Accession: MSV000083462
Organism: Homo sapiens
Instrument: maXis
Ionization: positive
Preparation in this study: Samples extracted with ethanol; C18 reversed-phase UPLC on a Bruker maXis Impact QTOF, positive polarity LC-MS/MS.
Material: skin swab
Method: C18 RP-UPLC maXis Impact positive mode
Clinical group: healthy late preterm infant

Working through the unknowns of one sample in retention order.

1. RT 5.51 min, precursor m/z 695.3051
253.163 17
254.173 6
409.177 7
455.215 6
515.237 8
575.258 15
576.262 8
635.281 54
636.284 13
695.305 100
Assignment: Losses from the precursor: C2H4O2 to 635.281, C6H12O6 to 515.237.

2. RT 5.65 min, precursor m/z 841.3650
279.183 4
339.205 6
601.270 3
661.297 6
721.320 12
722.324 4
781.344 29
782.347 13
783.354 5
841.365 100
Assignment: Losses from the precursor: C2H4O2 to 781.344, C6H12O6 to 661.297.

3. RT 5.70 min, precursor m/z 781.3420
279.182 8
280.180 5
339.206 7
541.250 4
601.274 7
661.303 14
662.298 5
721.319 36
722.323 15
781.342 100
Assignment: Losses from the precursor: C2H4O2 to 721.319, C6H12O6 to 601.274.

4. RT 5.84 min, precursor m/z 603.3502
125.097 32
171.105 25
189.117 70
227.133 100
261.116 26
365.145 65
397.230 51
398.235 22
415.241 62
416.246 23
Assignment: No confident match or formula.

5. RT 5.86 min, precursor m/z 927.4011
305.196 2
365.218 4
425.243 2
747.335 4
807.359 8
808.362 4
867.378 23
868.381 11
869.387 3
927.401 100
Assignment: Losses from the precursor: C2H4O2 to 867.378, C6H12O6 to 747.335.

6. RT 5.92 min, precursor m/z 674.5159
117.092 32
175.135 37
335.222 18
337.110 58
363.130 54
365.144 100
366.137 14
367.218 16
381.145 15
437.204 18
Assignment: Tentative formulas, best first: C37H73NO7P+ (score 0.25, explains 76%).

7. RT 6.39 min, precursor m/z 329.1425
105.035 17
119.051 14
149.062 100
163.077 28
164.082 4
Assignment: [M+H]+ of C19H20O5; best candidate, uncertain: 2-(2-benzoyloxyethoxy)ethyl 4-methylbenzoate, Cc1ccc(C(=O)OCCOCCOC(=O)c2ccccc2)cc1. Class: Benzene and substituted derivatives.
Annotated peaks: 163.077 = C10H11O2+ | 149.062 = C9H9O2+ | 119.051 = C8H7O+ | 105.035 = C7H5O+
Chance of each structure for C19H20O5 [M+H]+: 0.60 2-(2-benzoyloxyethoxy)ethyl 4-methylbenzoate, Cc1ccc(C(=O)OCCOCCOC(=O)c2ccccc2)cc1 | 0.40 other

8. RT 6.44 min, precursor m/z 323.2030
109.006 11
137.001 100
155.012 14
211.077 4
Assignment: [M+H]+ of C15H31O5P, probably butyl 3-dibutoxyphosphorylpropanoate, CCCCOC(=O)CCP(=O)(OCCCC)OCCCC. Class: Organic phosphonic acids and derivatives.
Annotated peaks: 137.001 = C3H6O4P+ | 109.006 = C2H6O3P+
Chance of each structure for C15H31O5P [M+H]+: 0.72 butyl 3-dibutoxyphosphorylpropanoate, CCCCOC(=O)CCP(=O)(OCCCC)OCCCC | 0.28 other

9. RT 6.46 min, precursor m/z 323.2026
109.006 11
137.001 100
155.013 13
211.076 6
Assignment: [M+H]+ of C15H31O5P, probably butyl 3-dibutoxyphosphorylpropanoate, CCCCOC(=O)CCP(=O)(OCCCC)OCCCC.
Annotated peaks: 137.001 = C3H6O4P+ | 109.006 = C2H6O3P+
Chance of each structure for C15H31O5P [M+H]+: 0.72 butyl 3-dibutoxyphosphorylpropanoate, CCCCOC(=O)CCP(=O)(OCCCC)OCCCC | 0.28 other

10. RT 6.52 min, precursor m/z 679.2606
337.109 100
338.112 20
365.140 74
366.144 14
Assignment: Best ion formula, uncertain: C38H40NaO10+. This ion alone may not settle the call.

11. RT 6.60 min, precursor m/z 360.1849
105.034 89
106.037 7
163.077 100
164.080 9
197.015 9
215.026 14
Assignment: Best ion formula, uncertain: C20H26NO5+. This ion alone may not settle the call.
Annotated peaks: 163.077 = C10H11O2+ | 105.034 = C7H5O+

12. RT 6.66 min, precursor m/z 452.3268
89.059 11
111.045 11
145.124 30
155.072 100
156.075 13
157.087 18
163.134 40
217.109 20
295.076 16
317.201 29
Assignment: [M+NH4]+ of C22H42O8; best candidate, uncertain: Bis[2-(2-butoxyethoxy)ethyl] hexandioate, CCCCOCCOCCOC(=O)CCCCC(=O)OCCOCCOCCCC.
Annotated peaks: 217.109 = C10H17O5+ | 163.134 = C8H19O3+ | 157.087 = C8H13O3+ | 155.072 = C8H11O3+ | 145.124 = C8H17O2+ | 111.045 = C6H7O2+ | 89.059 = C4H9O2+
Chance of each structure for C22H42O8 [M+NH4]+: 0.66 Bis[2-(2-butoxyethoxy)ethyl] hexandioate, CCCCOCCOCCOC(=O)CCCCC(=O)OCCOCCOCCCC | 0.05 bis[2-[2-(2-methylpropoxy)ethoxy]ethyl] hexanedioate, CC(C)COCCOCCOC(=O)CCCCC(=O)OCCOCCOCC(C)C | 0.29 other

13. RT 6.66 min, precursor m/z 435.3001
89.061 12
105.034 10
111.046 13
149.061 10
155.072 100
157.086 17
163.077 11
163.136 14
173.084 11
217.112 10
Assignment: Best ion formula, uncertain: C22H43O8+. This ion alone may not settle the call.
Annotated peaks: 163.077 = C10H11O2+ | 157.086 = C8H13O3+ | 155.072 = C8H11O3+ | 149.061 = C9H9O2+ | 111.046 = C6H7O2+ | 105.034 = C7H5O+ | 89.061 = C4H9O2+

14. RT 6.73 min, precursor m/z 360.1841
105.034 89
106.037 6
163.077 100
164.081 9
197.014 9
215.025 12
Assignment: Best ion formula, uncertain: C20H26NO5+. This ion alone may not settle the call.
Annotated peaks: 163.077 = C10H11O2+ | 105.034 = C7H5O+

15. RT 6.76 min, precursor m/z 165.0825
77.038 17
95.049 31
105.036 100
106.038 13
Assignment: Best ion formula, uncertain: C10H11O2+. The selected precursor is its M+2 isotope peak.

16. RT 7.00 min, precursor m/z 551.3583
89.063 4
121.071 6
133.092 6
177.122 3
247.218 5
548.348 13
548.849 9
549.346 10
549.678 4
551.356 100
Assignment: Best ion formula, uncertain: C29H52NaO8+. This ion alone may not settle the call.

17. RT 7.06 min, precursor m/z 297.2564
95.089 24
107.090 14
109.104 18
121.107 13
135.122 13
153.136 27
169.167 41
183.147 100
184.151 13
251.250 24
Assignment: Losses from the precursor: CH2O2 to 251.250.

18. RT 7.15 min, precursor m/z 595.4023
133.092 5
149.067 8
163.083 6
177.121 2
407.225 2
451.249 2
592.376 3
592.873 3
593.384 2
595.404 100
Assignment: No annotation.

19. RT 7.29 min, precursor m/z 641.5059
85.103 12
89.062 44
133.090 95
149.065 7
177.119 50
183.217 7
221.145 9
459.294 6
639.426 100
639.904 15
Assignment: Low-mass fragments fit 85.103 C6H13+.

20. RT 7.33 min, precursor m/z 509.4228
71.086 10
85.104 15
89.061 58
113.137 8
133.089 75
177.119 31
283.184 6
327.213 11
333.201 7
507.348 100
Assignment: Low-mass fragments fit 89.061 C4H9O2+, 71.086 C5H11+. Commonly read as 89.061 (polyethylene glycol unit), though other structures fit.

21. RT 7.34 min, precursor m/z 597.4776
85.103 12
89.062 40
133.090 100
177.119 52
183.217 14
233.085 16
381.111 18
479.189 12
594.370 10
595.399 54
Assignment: Low-mass fragments fit 89.062 C4H9O2+, 85.103 C6H13+. Commonly read as 89.062 (polyethylene glycol unit), though other structures fit.

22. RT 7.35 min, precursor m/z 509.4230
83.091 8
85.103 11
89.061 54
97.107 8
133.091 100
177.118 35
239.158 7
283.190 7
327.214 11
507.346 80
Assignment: Low-mass fragments fit 89.061 C4H9O2+, 85.103 C6H13+. Commonly read as 89.061 (polyethylene glycol unit), though other structures fit.

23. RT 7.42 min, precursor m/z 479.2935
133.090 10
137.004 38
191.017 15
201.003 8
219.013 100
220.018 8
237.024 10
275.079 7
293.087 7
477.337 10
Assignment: Tentative formulas, best first: C26H43N2O4S+ (score 0.12, explains 83%).

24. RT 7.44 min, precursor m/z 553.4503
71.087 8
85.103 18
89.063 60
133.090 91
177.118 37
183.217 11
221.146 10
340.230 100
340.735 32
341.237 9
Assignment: Low-mass fragments fit 85.103 C6H13+, 71.087 C5H11+.

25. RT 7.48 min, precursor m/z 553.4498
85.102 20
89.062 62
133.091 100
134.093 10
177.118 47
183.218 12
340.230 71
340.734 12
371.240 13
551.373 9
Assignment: Best ion formula, uncertain: C28H61N2O8+. This ion alone may not settle the call.
Annotated peaks: 371.240 = C15H35N2O8+ | 340.230 = C15H34NO7+ | 85.102 = C6H13+

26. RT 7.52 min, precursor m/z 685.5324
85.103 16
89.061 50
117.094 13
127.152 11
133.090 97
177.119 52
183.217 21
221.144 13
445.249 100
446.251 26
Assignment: Low-mass fragments fit 89.061 C4H9O2+, 85.103 C6H13+. Commonly read as 89.061 (polyethylene glycol unit), though other structures fit.

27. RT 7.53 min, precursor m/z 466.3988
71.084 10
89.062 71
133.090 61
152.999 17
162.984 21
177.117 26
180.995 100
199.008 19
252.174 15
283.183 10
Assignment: Low-mass fragments fit 89.062 C4H9O2+, 71.084 C5H11+. Commonly read as 89.062 (polyethylene glycol unit), though other structures fit.

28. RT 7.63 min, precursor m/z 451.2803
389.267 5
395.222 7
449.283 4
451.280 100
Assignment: Best ion formula, uncertain: C27H40NaO4+. This ion alone may not settle the call.

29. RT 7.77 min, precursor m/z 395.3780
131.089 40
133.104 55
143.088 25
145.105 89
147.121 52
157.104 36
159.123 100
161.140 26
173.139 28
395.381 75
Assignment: Low-mass fragments fit 161.140 C6H17N4O+.

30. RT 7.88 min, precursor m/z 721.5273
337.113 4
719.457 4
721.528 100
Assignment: Best ion formula, uncertain: C40H74NaO9+. This ion alone may not settle the call.

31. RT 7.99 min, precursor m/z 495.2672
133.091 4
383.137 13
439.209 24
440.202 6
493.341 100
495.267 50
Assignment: Composition C30H40O4P+; not identified further. This scan alone may not settle the call.

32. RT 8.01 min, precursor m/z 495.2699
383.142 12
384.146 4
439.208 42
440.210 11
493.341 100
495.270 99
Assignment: Composition C30H40O4P+; not identified further. This scan alone may not settle the call.

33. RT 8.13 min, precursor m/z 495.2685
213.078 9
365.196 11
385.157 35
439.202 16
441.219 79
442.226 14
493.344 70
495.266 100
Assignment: Best ion formula, uncertain: C30H40O4P+. This scan alone may not settle the call.
Annotated peaks: 495.266 = C30H40O4P+ (precursor) | 441.219 = C26H34O4P+ | 439.202 = C26H32O4P+ | 385.157 = C22H26O4P+
Chance of each structure for C30H39O4P [M+H]+: 0.22 tris(4-tert-butylphenyl) phosphate, CC(C)(C)c1ccc(OP(=O)(Oc2ccc(C(C)(C)C)cc2)Oc2ccc(C(C)(C)C)cc2)cc1 | 0.08 tris[4-(2-methylpropyl)phenyl] phosphate, CC(C)Cc1ccc(OP(=O)(Oc2ccc(CC(C)C)cc2)Oc2ccc(CC(C)C)cc2)cc1 | 0.03 Tris(tert-butylphenyl) phosphate, CC(C)(C)c1ccccc1OP(=O)(Oc1ccccc1C(C)(C)C)Oc1ccccc1C(C)(C)C | 0.67 other

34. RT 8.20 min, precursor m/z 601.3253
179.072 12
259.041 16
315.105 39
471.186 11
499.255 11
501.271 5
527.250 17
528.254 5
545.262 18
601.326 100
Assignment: Losses from the precursor: C4H8 to 545.262. Tentative formulas, best first: C30H49O12+ (score 0.21, explains 95%).
